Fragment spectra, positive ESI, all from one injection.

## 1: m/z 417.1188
367.0812	76	C20H15O7+
217.0864	75	C13H13O3+
207.0294	43	C10H7O5+
205.0856	84	C12H13O3+
192.0779	60	C11H12O3+•
173.0603	100	C11H9O2+
167.0702	67	C9H11O3+
161.0599	89	C10H9O2+
132.0574	60	C9H8O+•
131.0487	42	C9H7O+
Result: Tentatively Cleomiscosin C, COc1cc(C2Oc3c(OC)cc4ccc(=O)oc4c3OC2CO)cc(OC)c1O or a related isomer (C21H20O9, [M+H]+). Elutes at 284 s.
Possible structures for C21H20O9 [M+H]+ (probability): Cleomiscosin C, COc1cc(C2Oc3c(OC)cc4ccc(=O)oc4c3OC2CO)cc(OC)c1O (0.21) | Clemiscosin D, COc1cc(C2Oc3c(c(OC)cc4ccc(=O)oc34)OC2CO)cc(OC)c1O (0.08) | Aleuritin, COc1cc(C2Oc3c(OC)cc4oc(=O)ccc4c3OC2CO)cc(OC)c1O (0.07) | none of these (0.64)

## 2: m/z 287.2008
287.2005	9	C19H27O2+ precursor
228.1471	6
227.1435	31	C16H19O+
214.1311	6
213.1282	100	C15H17O+
211.1118	12
172.0833	9
171.0805	67	C12H11O+
159.0801	6	C11H11O+
131.0849	9	C10H11+
Result: C19H27O2+; most likely C19H26O2 as [M+H]+. No structure assigned. Elutes at 387 s.
Possible structures for C19H26O2 [M+H]+ (probability): 1,12-dihydroxy-20-norabieta-5(10),8,11,13-tetraene, CC(C)c1cc2c(cc1O)C1=C(CC2)C(C)(C)CCC1O (0.06) | COc1cc2c(cc1C(C)C)C=C1C(C)(O)CCCC12C (0.05) | none of these (0.89)

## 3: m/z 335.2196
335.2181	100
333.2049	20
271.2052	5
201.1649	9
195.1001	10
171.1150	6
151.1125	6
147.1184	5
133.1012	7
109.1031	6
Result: Mass differences fit CH2O2 + H2O to 271.2052. By mass alone: 151.1125 C10H15O+, 133.1012 C10H13+. Elutes at 373 s.

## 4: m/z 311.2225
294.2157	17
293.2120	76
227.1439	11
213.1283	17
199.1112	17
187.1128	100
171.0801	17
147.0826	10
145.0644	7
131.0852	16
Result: Ion formula probably C18H31O4+. Another ion of the same compound would help confirm this. Some main peaks are unassigned, so the spectrum may be mixed. Elutes at 404 s.

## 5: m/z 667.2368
667.2360	100	C33H40NaO13+ precursor
442.1586	2
441.1486	8
440.1443	34
425.1229	3
281.1738	2
203.0711	1	C12H11O3+
191.0713	3	C11H11O3+
167.0718	2
121.0281	2	C7H5O2+
Result: Tentatively COc1cc(C(O)C(CO)Oc2c(OC)cc(C3OCC4C(c5cc(OC)c(O)c(OC)c5)OCC34)cc2OC)cc(OC)c1O or a related isomer (C33H40O13, [M+Na]+). Class: Furanoid lignans. Elutes at 292 s.
Possible structures for C33H40O13 [M+Na]+ (probability): COc1cc(C(O)C(CO)Oc2c(OC)cc(C3OCC4C(c5cc(OC)c(O)c(OC)c5)OCC34)cc2OC)cc(OC)c1O (0.22) | COc1cc(C2OCC3C(c4cc(OC)c(OC(CO)C(O)c5ccc(OC)c(O)c5OC)c(OC)c4)OCC23)cc(OC)c1O (0.13) | none of these (0.65)

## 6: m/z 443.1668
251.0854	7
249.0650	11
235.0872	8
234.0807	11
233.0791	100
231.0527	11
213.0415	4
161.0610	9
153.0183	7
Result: No annotation. Elutes at 231 s.

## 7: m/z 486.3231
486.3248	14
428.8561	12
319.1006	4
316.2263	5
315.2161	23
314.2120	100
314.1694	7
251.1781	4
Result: Candidate ion formulas, none certain: C29H44NO5+, score 0.28. Elutes at 347 s.

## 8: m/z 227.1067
212.0825	44	C14H12O2+•
194.0729	66	C14H10O+•
178.0774	36	C14H10+•
177.0698	39	C14H9+
167.0852	52	C13H11+
166.0769	81	C13H10+•
165.0702	100	C13H9+
152.0622	37	C12H8+•
121.0649	56	C8H9O+
91.0551	39	C7H7+
Result: [M+H]+ of C15H14O2; best candidate, uncertain: Pinosylvin methyl ether, COc1cc(O)cc(C=Cc2ccccc2)c1. Elutes at 372 s.
Possible structures for C15H14O2 [M+H]+ (probability): Pinosylvin methyl ether, COc1cc(O)cc(C=Cc2ccccc2)c1 (0.62) | 5-methoxy-2-[(E)-2-phenylethenyl]phenol, COc1ccc(C=Cc2ccccc2)c(O)c1 (0.06) | none of these (0.32)

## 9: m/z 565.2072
355.1141	32
339.1211	25	C20H19O5+
329.1001	30	C18H17O6+
323.0922	38	C19H15O5+
191.0716	45	C11H11O3+
181.0486	24	C9H9O4+
167.0701	100	C9H11O3+
153.0552	28	C8H9O3+
137.0600	23	C8H9O2+
133.0282	38	C8H5O2+
Result: Ion formula probably C31H33O10+. Elutes at 307 s.

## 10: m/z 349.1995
349.1994	79	C20H29O5+ precursor
347.1833	18
285.1856	100	C19H25O2+
267.1740	32	C19H23O+
239.1802	16	C18H23+
197.0971	14
175.1136	42
167.0725	17
163.0748	25	C10H11O2+
135.0804	16	C9H11O+
Result: C20H29O5+; most likely C20H28O5 as [M+H]+. No structure assigned. Elutes at 338 s.

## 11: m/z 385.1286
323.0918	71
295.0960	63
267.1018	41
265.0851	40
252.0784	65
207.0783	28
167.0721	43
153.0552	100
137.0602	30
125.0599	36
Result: Probably not a sample metabolite as such: calcium adduct ion, CaC18H26O5Na+. Elutes at 296 s.

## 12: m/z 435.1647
323.0925	5	C19H15O5+
249.1128	17	C14H17O4+
233.0822	21	C13H13O4+
201.0574	6
187.0759	11	C12H11O2+
182.0515	9
181.0494	100	C9H9O4+
167.0718	35
153.0536	8
107.0496	8	C7H7O+
Result: [M+H]+ of C22H26O9; best candidate, uncertain: Ciwujiatone, COc1cc(C(=O)C2COC(c3cc(OC)c(O)c(OC)c3)C2CO)cc(OC)c1O. Class: Furanoid lignans. Elutes at 263 s.
Possible structures for C22H26O9 [M+H]+ (probability): Ciwujiatone, COc1cc(C(=O)C2COC(c3cc(OC)c(O)c(OC)c3)C2CO)cc(OC)c1O (0.61) | none of these (0.39)

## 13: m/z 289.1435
289.1418	8	C17H21O4+ precursor
187.0754	39	C12H11O2+
173.0606	28	C11H9O2+
162.0618	8
161.0605	100	C10H9O2+
147.0806	9	C10H11O+
145.0638	8
133.0668	8
123.0457	16
121.0291	7	C7H5O2+
Result: [M+H]+ of C17H20O4; best candidate, uncertain: CC1(C(=O)O)CCCC2(C)c3ccc(O)cc3C(=O)CC12. Class: Prenol lipids. Elutes at 310 s.
Possible structures for C17H20O4 [M+H]+ (probability): CC1(C(=O)O)CCCC2(C)c3ccc(O)cc3C(=O)CC12 (0.61) | CC1(C(=O)O)CCCC2(C)c3cc(O)ccc3C(=O)CC12 (in silico) (0.03) | none of these (0.36)

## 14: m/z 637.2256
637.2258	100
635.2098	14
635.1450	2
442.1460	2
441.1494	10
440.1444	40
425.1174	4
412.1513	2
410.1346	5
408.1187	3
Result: Tentatively COc1ccc(C(O)C(CO)Oc2c(OC)cc(C3OCC4C(c5cc(OC)c(O)c(OC)c5)OCC34)cc2OC)cc1O or a related isomer (C32H38O12, [M+Na]+). Class: Furanoid lignans. Elutes at 294 s.
Possible structures for C32H38O12 [M+Na]+ (probability): buddlenol C, COc1cc(C(O)C(CO)Oc2c(OC)cc(C3OCC4C(c5cc(OC)c(O)c(OC)c5)OCC34)cc2OC)ccc1O (0.30) | COc1cc(C(O)C(OC)Oc2c(OC)cc(C3OCC4C(c5cc(OC)c(O)c(OC)c5)OCC34)cc2OC)ccc1O (0.11) | COc1cc(C2OCC3C(c4cc(OC)c(OC(CO)C(O)c5cccc(O)c5OC)c(OC)c4)OCC23)cc(OC)c1O (0.07) | COc1ccc(C(O)C(CO)Oc2c(OC)cc(C3OCC4C(c5cc(OC)c(O)c(OC)c5)OCC34)cc2OC)cc1O (0.07) | COc1cc(C(O)C(CO)Oc2c(OC)cc(C3OC(c4cc(OC)c(O)c(OC)c4)C4COCC34)cc2OC)ccc1O (0.03) | none of these (0.42)

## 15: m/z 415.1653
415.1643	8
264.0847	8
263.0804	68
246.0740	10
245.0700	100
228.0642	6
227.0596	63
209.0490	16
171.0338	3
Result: Candidate ion formulas, none certain: C17H27N4O6S+, score 0.09. Elutes at 254 s.

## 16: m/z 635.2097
635.2100	100	C32H36NaO12+ precursor
633.1973	38
441.1442	31
440.1454	71
411.1403	18
410.1349	78
408.1175	52	C21H21NaO7+•
349.1950	12
181.0541	12
167.0705	18	C9H11O3+
Result: Ion formula probably C32H36NaO12+. Elutes at 308 s.

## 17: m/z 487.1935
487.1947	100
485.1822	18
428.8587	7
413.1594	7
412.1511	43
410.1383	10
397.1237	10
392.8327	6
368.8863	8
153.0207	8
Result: Ion formula probably C24H32NaO9+. Elutes at 261 s.

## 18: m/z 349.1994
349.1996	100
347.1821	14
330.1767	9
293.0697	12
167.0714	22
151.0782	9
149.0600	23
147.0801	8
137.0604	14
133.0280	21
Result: Ion formula probably C20H29O5+. This spectrum alone may not be enough to confirm it. Elutes at 300 s.

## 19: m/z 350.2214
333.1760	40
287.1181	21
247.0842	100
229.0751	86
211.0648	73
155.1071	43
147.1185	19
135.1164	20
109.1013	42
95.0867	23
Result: By mass alone: 135.1164 C10H15+, 109.1013 C8H13+, 95.0867 C7H11+. Elutes at 317 s.

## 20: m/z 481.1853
297.1111	18	C18H17O4+
285.1124	17	C17H17O4+
266.0888	4
265.0838	16
259.0974	4
253.0849	4
237.0917	4	C16H13O2+
138.0636	12
137.0600	100	C8H9O2+
122.0366	4
Result: C27H29O8+; most likely C27H28O8 as [M+H]+. No structure assigned. Elutes at 250 s.

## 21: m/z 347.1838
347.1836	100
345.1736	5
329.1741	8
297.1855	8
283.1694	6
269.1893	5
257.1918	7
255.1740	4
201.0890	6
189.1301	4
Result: Ion formula probably C20H27O5+. Elutes at 322 s.

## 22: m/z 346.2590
346.2587	61	C18H36NO5+ precursor
214.1432	38	C11H20NO3+
196.1337	59
173.1173	52	C9H17O3+
160.1332	59	C8H18NO2+
155.1069	100	C9H15O2+
142.1230	46	C8H16NO+
125.0965	49	C8H13O+
109.1017	71	C8H13+
60.0464	44
Result: C18H36NO5+; most likely C18H35NO5 as [M+H]+. No structure assigned. Elutes at 279 s.

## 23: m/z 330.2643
281.0761	31
202.1428	16	C10H20NO3+
184.1331	100	C10H18NO2+
182.1531	11	C11H20NO+
166.1240	31	C10H16NO+
149.0587	40
144.1391	59	C8H18NO+
137.0592	28	C8H9O2+
133.0293	20
121.1021	15	C9H13+
Result: C18H36NO4+; most likely C18H35NO4 as [M+H]+. No structure assigned. Elutes at 299 s.

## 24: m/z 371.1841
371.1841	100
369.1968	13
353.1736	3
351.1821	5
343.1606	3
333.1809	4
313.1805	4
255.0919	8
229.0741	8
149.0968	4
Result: Ion formula C20H28NaO5+; adduct and structure open. Another ion of the same compound would help confirm this. Elutes at 339 s.

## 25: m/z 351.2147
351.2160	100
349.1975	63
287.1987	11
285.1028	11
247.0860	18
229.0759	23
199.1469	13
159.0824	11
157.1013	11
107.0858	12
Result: Ion formula probably C20H31O5+. This spectrum alone may not be enough to confirm it. Elutes at 330 s.

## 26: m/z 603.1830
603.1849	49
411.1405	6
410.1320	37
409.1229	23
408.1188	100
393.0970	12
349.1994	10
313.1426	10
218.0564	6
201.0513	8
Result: Candidate ion formulas, none certain: C28H31N2O13+, score 0.09. Elutes at 308 s.

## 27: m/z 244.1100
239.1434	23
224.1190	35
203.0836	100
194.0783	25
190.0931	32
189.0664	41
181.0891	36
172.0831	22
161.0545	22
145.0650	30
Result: No annotation. Elutes at 326 s.

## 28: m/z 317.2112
317.2119	100	C20H29O3+ precursor
271.2057	44	C19H27O+
253.1960	46	C19H25+
215.1441	20	C15H19O+
213.1253	20
211.1490	20	C16H19+
189.1277	19	C13H17O+
187.0752	70	C12H11O2+
175.1117	32	C12H15O+
149.0966	41	C10H13O+
Result: Ion formula C20H29O3+; adduct and structure open. This scan alone may not settle the call. Elutes at 333 s.

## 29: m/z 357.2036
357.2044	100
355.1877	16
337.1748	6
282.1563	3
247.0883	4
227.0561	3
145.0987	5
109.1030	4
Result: Ion formula probably C20H30NaO4+. This scan alone may not settle the call. Elutes at 354 s.

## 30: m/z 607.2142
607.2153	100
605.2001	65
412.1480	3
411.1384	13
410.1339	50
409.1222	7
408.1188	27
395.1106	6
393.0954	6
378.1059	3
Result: Ion formula C31H36NaO11+; adduct and structure open. Elutes at 297 s.

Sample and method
Species: Mus musculus
MS platform: maXis
Study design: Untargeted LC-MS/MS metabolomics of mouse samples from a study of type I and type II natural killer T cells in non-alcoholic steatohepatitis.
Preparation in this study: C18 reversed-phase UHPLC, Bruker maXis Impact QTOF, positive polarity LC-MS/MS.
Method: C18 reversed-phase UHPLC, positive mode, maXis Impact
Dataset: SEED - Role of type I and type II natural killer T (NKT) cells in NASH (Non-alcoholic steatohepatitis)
